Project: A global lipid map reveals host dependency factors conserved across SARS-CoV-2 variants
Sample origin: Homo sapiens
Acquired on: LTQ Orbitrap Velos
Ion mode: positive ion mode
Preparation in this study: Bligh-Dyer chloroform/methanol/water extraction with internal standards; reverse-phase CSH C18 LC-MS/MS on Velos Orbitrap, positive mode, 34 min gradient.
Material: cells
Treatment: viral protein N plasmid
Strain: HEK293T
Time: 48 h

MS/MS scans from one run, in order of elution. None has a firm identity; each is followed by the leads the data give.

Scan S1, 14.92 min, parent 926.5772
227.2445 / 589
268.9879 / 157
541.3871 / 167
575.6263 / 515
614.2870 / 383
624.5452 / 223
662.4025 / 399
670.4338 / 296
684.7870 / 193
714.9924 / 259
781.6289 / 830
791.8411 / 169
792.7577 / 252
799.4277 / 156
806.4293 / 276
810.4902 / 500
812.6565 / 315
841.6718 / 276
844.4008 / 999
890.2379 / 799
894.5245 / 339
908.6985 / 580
Best ion formula, uncertain: C49H85NO13P+. A better scan would help confirm this. Some main peaks are unassigned, so the spectrum may be mixed.

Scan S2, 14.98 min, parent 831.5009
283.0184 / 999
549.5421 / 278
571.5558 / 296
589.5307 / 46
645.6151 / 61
C41H77NaO13P+; most likely C41H77O13P as [M+Na]+. No structure assigned. Likely class: Glycerophospholipids.
Fragment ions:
- 283.0184 = C6H13NaO9P+

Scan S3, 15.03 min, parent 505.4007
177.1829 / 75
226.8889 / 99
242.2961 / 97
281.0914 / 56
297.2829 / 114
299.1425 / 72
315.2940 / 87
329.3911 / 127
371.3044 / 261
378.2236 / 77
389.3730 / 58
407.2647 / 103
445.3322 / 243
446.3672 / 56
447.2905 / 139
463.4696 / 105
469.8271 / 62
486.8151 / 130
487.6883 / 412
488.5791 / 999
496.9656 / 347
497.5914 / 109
Best ion formula, uncertain: C30H53N2O4+. A better scan would help confirm this. Some main peaks are unassigned, so the spectrum may be mixed.
